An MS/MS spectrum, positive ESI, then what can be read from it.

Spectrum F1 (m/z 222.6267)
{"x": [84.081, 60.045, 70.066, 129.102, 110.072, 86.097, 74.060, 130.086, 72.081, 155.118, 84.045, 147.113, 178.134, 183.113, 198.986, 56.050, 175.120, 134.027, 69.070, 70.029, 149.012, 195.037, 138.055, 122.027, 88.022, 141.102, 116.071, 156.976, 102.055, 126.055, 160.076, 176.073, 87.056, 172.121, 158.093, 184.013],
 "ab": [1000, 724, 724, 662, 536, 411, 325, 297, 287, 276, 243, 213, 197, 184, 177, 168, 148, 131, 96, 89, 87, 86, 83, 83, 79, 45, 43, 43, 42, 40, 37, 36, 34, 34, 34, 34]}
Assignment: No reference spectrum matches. No formula scored well. tR 20 s.

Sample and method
Sample origin: Mus musculus
Mass spectrometer: Q Exactive
Run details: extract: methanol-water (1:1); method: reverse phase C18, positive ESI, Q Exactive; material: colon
Data set: ABX 3D Mouse Plates 1-16
